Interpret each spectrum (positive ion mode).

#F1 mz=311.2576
[67.054,68] C5H7+, [69.070,23] C5H9+, [71.085,93] C5H11+, [81.070,98] C6H9+, [85.101,40] C6H13+, [93.070,23] C7H9+, [95.085,55] C7H11+, [99.080,67] C6H11O+,
[109.101,23] C8H13+, [113.096,31] C7H13O+, [133.101,27] C10H13+, [147.117,34] C11H15+, [261.221,24] C18H29O+ loss of CH6O2, [279.231,100] C18H31O2+ loss of CH4O
Result: Tentatively the lipid FA 18:2;O methyl ester (C19H34O3, [M+H]+). (p = 0.64). Eluted at 7.5 min.

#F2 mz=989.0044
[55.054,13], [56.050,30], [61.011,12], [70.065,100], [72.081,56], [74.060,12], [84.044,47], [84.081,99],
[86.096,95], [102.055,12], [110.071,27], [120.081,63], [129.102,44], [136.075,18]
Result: Small ions: 136.075 C8H10NO+, 129.102 C6H13N2O+, 120.081 C8H10N+, 110.071 C5H8N3+, 102.055 C4H8NO2+, 86.096 C5H12N+, 84.081 C5H10N+, 84.044 C4H6NO+, 74.060 C3H8NO+, 72.081 C4H10N+, 70.065 C4H8N+, 56.050 C3H6N+, 55.054 C4H7+. Eluted at 5.3 min.

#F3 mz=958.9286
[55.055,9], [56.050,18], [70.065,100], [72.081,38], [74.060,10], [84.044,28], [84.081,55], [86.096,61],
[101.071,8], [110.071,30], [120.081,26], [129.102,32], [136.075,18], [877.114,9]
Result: Small ions: 136.075 C8H10NO+, 129.102 C6H13N2O+, 120.081 C8H10N+, 110.071 C5H8N3+, 101.071 C4H9N2O+, 86.096 C5H12N+, 84.081 C5H10N+, 84.044 C4H6NO+, 74.060 C3H8NO+, 72.081 C4H10N+, 70.065 C4H8N+, 56.050 C3H6N+, 55.055 C4H7+. Eluted at 5.4 min.

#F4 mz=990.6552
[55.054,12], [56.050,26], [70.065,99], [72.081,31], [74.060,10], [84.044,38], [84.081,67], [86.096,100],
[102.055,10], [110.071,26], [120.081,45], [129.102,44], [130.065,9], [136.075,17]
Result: Small ions: 136.075 C8H10NO+, 130.065 C9H8N+, 129.102 C6H13N2O+, 120.081 C8H10N+, 110.071 C5H8N3+, 102.055 C4H8NO2+, 86.096 C5H12N+, 84.081 C5H10N+, 84.044 C4H6NO+, 74.060 C3H8NO+, 72.081 C4H10N+, 70.065 C4H8N+, 56.050 C3H6N+, 55.054 C4H7+. Eluted at 5.3 min.

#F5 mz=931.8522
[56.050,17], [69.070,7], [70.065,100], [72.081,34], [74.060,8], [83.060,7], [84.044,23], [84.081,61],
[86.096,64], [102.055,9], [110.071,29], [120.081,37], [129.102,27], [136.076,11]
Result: Small ions: 136.076 C8H10NO+, 129.102 C6H13N2O+, 120.081 C8H10N+, 110.071 C5H8N3+, 102.055 C4H8NO2+, 86.096 C5H12N+, 84.081 C5H10N+, 84.044 C4H6NO+, 83.060 C4H7N2+, 74.060 C3H8NO+, 72.081 C4H10N+, 70.065 C4H8N+, 69.070 C5H9+, 56.050 C3H6N+. Eluted at 5.3 min.

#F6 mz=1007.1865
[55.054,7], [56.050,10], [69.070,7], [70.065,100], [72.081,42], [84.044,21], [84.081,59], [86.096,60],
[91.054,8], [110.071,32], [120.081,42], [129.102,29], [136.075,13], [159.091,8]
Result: Small ions: 159.091 C10H11N2+, 136.075 C8H10NO+, 120.081 C8H10N+, 110.071 C5H8N3+, 91.054 C7H7+, 86.096 C5H12N+, 84.081 C5H10N+, 84.044 C4H6NO+, 72.081 C4H10N+, 70.065 C4H8N+, 69.070 C5H9+, 56.050 C3H6N+, 55.054 C4H7+. Eluted at 5.4 min.

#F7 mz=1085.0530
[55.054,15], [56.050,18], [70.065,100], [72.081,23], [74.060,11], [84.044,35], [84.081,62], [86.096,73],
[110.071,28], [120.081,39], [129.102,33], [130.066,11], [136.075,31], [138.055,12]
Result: Small ions: 138.055 C7H8NO2+, 136.075 C8H10NO+, 129.102 C6H13N2O+, 120.081 C8H10N+, 110.071 C5H8N3+, 86.096 C5H12N+, 84.081 C5H10N+, 84.044 C4H6NO+, 74.060 C3H8NO+, 72.081 C4H10N+, 70.065 C4H8N+, 56.050 C3H6N+, 55.054 C4H7+. Eluted at 5.3 min.

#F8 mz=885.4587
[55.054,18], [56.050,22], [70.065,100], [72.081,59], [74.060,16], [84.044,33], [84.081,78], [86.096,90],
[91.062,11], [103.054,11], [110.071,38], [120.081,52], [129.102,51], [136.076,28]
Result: Small ions: 136.076 C8H10NO+, 129.102 C6H13N2O+, 120.081 C8H10N+, 110.071 C5H8N3+, 103.054 C8H7+, 86.096 C5H12N+, 84.081 C5H10N+, 84.044 C4H6NO+, 74.060 C3H8NO+, 72.081 C4H10N+, 70.065 C4H8N+, 56.050 C3H6N+, 55.054 C4H7+. Eluted at 5.3 min.

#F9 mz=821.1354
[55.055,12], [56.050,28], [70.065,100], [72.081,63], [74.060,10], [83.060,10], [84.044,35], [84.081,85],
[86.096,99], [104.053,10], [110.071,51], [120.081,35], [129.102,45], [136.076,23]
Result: Small ions: 136.076 C8H10NO+, 129.102 C6H13N2O+, 120.081 C8H10N+, 110.071 C5H8N3+, 86.096 C5H12N+, 84.081 C5H10N+, 84.044 C4H6NO+, 83.060 C4H7N2+, 74.060 C3H8NO+, 72.081 C4H10N+, 70.065 C4H8N+, 56.050 C3H6N+, 55.055 C4H7+. Eluted at 5.2 min.

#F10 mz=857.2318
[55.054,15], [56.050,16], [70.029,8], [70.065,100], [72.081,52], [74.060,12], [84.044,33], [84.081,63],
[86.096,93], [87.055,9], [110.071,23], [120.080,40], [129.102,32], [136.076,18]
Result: Small ions: 136.076 C8H10NO+, 129.102 C6H13N2O+, 120.080 C8H10N+, 110.071 C5H8N3+, 87.055 C3H7N2O+, 86.096 C5H12N+, 84.081 C5H10N+, 84.044 C4H6NO+, 74.060 C3H8NO+, 72.081 C4H10N+, 70.065 C4H8N+, 70.029 C3H4NO+, 56.050 C3H6N+, 55.054 C4H7+. Eluted at 5.4 min.

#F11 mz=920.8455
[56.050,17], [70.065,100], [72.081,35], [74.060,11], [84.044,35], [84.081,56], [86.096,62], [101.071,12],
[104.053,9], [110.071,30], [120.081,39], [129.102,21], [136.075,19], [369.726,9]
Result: Small ions: 136.075 C8H10NO+, 129.102 C6H13N2O+, 120.081 C8H10N+, 110.071 C5H8N3+, 101.071 C4H9N2O+, 86.096 C5H12N+, 84.081 C5H10N+, 84.044 C4H6NO+, 74.060 C3H8NO+, 72.081 C4H10N+, 70.065 C4H8N+, 56.050 C3H6N+. Eluted at 5.4 min.

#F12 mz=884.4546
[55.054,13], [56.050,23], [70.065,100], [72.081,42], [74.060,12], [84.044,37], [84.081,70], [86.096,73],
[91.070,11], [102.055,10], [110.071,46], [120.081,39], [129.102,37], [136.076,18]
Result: Small ions: 136.076 C8H10NO+, 129.102 C6H13N2O+, 120.081 C8H10N+, 110.071 C5H8N3+, 102.055 C4H8NO2+, 86.096 C5H12N+, 84.081 C5H10N+, 84.044 C4H6NO+, 74.060 C3H8NO+, 72.081 C4H10N+, 70.065 C4H8N+, 56.050 C3H6N+, 55.054 C4H7+. Eluted at 5.2 min.

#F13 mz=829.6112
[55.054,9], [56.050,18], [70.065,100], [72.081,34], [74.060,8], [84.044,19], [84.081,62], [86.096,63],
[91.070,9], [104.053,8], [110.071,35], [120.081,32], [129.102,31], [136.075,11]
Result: Small ions: 136.075 C8H10NO+, 129.102 C6H13N2O+, 120.081 C8H10N+, 110.071 C5H8N3+, 86.096 C5H12N+, 84.081 C5H10N+, 84.044 C4H6NO+, 74.060 C3H8NO+, 72.081 C4H10N+, 70.065 C4H8N+, 56.050 C3H6N+, 55.054 C4H7+. Eluted at 5.2 min.

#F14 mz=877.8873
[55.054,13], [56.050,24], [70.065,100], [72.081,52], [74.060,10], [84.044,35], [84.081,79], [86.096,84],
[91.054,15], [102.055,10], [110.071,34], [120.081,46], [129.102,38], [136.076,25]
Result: Small ions: 136.076 C8H10NO+, 129.102 C6H13N2O+, 120.081 C8H10N+, 110.071 C5H8N3+, 102.055 C4H8NO2+, 91.054 C7H7+, 86.096 C5H12N+, 84.081 C5H10N+, 84.044 C4H6NO+, 74.060 C3H8NO+, 72.081 C4H10N+, 70.065 C4H8N+, 56.050 C3H6N+, 55.054 C4H7+. Eluted at 5.3 min.

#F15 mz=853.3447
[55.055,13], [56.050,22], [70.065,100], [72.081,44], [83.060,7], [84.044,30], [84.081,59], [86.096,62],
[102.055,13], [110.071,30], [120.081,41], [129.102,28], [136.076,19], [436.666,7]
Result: Small ions: 129.102 C6H13N2O+, 120.081 C8H10N+, 110.071 C5H8N3+, 102.055 C4H8NO2+, 86.096 C5H12N+, 84.081 C5H10N+, 84.044 C4H6NO+, 83.060 C4H7N2+, 72.081 C4H10N+, 70.065 C4H8N+, 56.050 C3H6N+, 55.055 C4H7+. Eluted at 5.3 min.

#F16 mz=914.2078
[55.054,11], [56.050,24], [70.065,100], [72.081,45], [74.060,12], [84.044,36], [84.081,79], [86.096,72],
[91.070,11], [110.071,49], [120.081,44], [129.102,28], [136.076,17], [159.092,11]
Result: Small ions: 159.092 C10H11N2+, 136.076 C8H10NO+, 120.081 C8H10N+, 110.071 C5H8N3+, 86.096 C5H12N+, 84.081 C5H10N+, 84.044 C4H6NO+, 74.060 C3H8NO+, 72.081 C4H10N+, 70.065 C4H8N+, 56.050 C3H6N+, 55.054 C4H7+. Eluted at 5.3 min.

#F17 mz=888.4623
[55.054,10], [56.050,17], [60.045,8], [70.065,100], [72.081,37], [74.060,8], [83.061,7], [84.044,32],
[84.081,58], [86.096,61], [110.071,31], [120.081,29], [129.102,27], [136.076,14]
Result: Small ions: 136.076 C8H10NO+, 129.102 C6H13N2O+, 120.081 C8H10N+, 110.071 C5H8N3+, 86.096 C5H12N+, 84.081 C5H10N+, 84.044 C4H6NO+, 83.061 C4H7N2+, 74.060 C3H8NO+, 72.081 C4H10N+, 70.065 C4H8N+, 60.045 C2H6NO+, 56.050 C3H6N+, 55.054 C4H7+. Eluted at 5.6 min.

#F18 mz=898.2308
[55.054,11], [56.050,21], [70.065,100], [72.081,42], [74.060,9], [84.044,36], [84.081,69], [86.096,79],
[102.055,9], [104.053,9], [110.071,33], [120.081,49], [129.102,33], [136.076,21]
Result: Small ions: 136.076 C8H10NO+, 129.102 C6H13N2O+, 120.081 C8H10N+, 110.071 C5H8N3+, 102.055 C4H8NO2+, 86.096 C5H12N+, 84.081 C5H10N+, 84.044 C4H6NO+, 74.060 C3H8NO+, 72.081 C4H10N+, 70.065 C4H8N+, 56.050 C3H6N+, 55.054 C4H7+. Eluted at 5.3 min.

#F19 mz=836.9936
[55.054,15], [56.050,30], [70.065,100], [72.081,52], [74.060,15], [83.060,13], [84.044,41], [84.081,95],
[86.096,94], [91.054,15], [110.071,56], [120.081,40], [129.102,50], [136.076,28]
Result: Small ions: 136.076 C8H10NO+, 129.102 C6H13N2O+, 120.081 C8H10N+, 110.071 C5H8N3+, 91.054 C7H7+, 86.096 C5H12N+, 84.081 C5H10N+, 84.044 C4H6NO+, 83.060 C4H7N2+, 74.060 C3H8NO+, 72.081 C4H10N+, 70.065 C4H8N+, 56.050 C3H6N+, 55.054 C4H7+. Eluted at 5.3 min.

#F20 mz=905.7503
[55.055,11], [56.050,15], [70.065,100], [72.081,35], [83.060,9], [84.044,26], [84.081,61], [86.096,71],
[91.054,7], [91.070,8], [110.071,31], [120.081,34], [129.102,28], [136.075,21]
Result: Small ions: 136.075 C8H10NO+, 129.102 C6H13N2O+, 120.081 C8H10N+, 110.071 C5H8N3+, 91.054 C7H7+, 86.096 C5H12N+, 84.081 C5H10N+, 84.044 C4H6NO+, 83.060 C4H7N2+, 72.081 C4H10N+, 70.065 C4H8N+, 56.050 C3H6N+, 55.055 C4H7+. Eluted at 5.4 min.

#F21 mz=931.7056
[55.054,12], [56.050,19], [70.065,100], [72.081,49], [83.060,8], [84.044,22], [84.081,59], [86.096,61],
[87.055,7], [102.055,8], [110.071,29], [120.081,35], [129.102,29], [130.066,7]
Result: Small ions: 130.066 C9H8N+, 129.102 C6H13N2O+, 120.081 C8H10N+, 110.071 C5H8N3+, 102.055 C4H8NO2+, 87.055 C3H7N2O+, 86.096 C5H12N+, 84.081 C5H10N+, 84.044 C4H6NO+, 83.060 C4H7N2+, 72.081 C4H10N+, 70.065 C4H8N+, 56.050 C3H6N+, 55.054 C4H7+. Eluted at 5.5 min.

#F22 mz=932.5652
[55.054,6] C4H7+, [56.050,17] C3H6N+, [70.065,100] C4H8N+, [72.081,44] C4H10N+, [84.044,23] C4H6NO+, [84.081,58] C5H10N+, [86.096,60] C5H12N+, [91.063,6],
[101.071,6] C4H9N2O+, [104.053,6], [110.071,30] C5H8N3+, [120.081,33] C8H10N+, [129.102,24] C6H13N2O+, [136.076,12] C8H10NO+
Result: Best ion formula, uncertain: C46H82N3O16+. This ion alone may not settle the call. (p = 0.74). Eluted at 5.3 min.

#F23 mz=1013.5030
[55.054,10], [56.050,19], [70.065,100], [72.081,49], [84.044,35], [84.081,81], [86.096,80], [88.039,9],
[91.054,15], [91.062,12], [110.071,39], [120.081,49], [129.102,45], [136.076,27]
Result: Small ions: 136.076 C8H10NO+, 129.102 C6H13N2O+, 120.081 C8H10N+, 110.071 C5H8N3+, 91.054 C7H7+, 88.039 C3H6NO2+, 86.096 C5H12N+, 84.081 C5H10N+, 84.044 C4H6NO+, 72.081 C4H10N+, 70.065 C4H8N+, 56.050 C3H6N+, 55.054 C4H7+. Eluted at 5.3 min.

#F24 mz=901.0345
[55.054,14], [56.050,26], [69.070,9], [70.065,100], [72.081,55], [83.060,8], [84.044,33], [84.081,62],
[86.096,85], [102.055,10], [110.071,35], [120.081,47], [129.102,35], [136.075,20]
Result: Small ions: 136.075 C8H10NO+, 129.102 C6H13N2O+, 120.081 C8H10N+, 110.071 C5H8N3+, 102.055 C4H8NO2+, 86.096 C5H12N+, 84.081 C5H10N+, 84.044 C4H6NO+, 83.060 C4H7N2+, 72.081 C4H10N+, 70.065 C4H8N+, 69.070 C5H9+, 56.050 C3H6N+, 55.054 C4H7+. Eluted at 5.3 min.

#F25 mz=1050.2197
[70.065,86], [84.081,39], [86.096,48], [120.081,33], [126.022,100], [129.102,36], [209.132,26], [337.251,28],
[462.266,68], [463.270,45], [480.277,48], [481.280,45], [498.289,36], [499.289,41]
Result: Small ions: 129.102 C6H13N2O+, 120.081 C8H10N+, 86.096 C5H12N+, 84.081 C5H10N+, 70.065 C4H8N+. Eluted at 5.7 min.

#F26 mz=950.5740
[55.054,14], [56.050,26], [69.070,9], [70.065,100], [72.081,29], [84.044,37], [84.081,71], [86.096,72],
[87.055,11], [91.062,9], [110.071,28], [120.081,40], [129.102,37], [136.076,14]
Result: Small ions: 136.076 C8H10NO+, 129.102 C6H13N2O+, 120.081 C8H10N+, 110.071 C5H8N3+, 87.055 C3H7N2O+, 86.096 C5H12N+, 84.081 C5H10N+, 84.044 C4H6NO+, 72.081 C4H10N+, 70.065 C4H8N+, 69.070 C5H9+, 56.050 C3H6N+, 55.054 C4H7+. Eluted at 5.4 min.

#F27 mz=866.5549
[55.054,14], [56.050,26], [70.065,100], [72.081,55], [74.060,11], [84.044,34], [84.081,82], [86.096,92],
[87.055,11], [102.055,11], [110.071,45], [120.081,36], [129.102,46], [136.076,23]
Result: Small ions: 136.076 C8H10NO+, 129.102 C6H13N2O+, 120.081 C8H10N+, 110.071 C5H8N3+, 102.055 C4H8NO2+, 87.055 C3H7N2O+, 86.096 C5H12N+, 84.081 C5H10N+, 84.044 C4H6NO+, 74.060 C3H8NO+, 72.081 C4H10N+, 70.065 C4H8N+, 56.050 C3H6N+, 55.054 C4H7+. Eluted at 5.3 min.

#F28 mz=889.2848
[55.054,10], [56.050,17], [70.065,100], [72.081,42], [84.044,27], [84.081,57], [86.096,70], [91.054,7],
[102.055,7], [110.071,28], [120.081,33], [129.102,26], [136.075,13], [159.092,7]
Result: Small ions: 159.092 C10H11N2+, 136.075 C8H10NO+, 129.102 C6H13N2O+, 120.081 C8H10N+, 110.071 C5H8N3+, 102.055 C4H8NO2+, 91.054 C7H7+, 86.096 C5H12N+, 84.081 C5H10N+, 84.044 C4H6NO+, 72.081 C4H10N+, 70.065 C4H8N+, 56.050 C3H6N+, 55.054 C4H7+. Eluted at 5.4 min.

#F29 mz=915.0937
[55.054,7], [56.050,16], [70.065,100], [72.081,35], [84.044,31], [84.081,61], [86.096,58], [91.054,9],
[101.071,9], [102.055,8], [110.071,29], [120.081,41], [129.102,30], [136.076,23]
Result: Small ions: 136.076 C8H10NO+, 129.102 C6H13N2O+, 120.081 C8H10N+, 110.071 C5H8N3+, 102.055 C4H8NO2+, 101.071 C4H9N2O+, 91.054 C7H7+, 86.096 C5H12N+, 84.081 C5H10N+, 84.044 C4H6NO+, 72.081 C4H10N+, 70.065 C4H8N+, 56.050 C3H6N+, 55.054 C4H7+. Eluted at 5.2 min.

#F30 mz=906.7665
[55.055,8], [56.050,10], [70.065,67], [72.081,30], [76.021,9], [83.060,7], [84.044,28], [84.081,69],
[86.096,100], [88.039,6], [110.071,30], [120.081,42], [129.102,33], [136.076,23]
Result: Small ions: 136.076 C8H10NO+, 129.102 C6H13N2O+, 120.081 C8H10N+, 110.071 C5H8N3+, 88.039 C3H6NO2+, 86.096 C5H12N+, 84.081 C5H10N+, 84.044 C4H6NO+, 83.060 C4H7N2+, 72.081 C4H10N+, 70.065 C4H8N+, 56.050 C3H6N+, 55.055 C4H7+. Eluted at 5.5 min.

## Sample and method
Sample origin: Mus musculus
Instrument: Q Exactive
Extract: 70% methanol
Material: ileum
Title: BAAT knockout mouse metabolome
Repository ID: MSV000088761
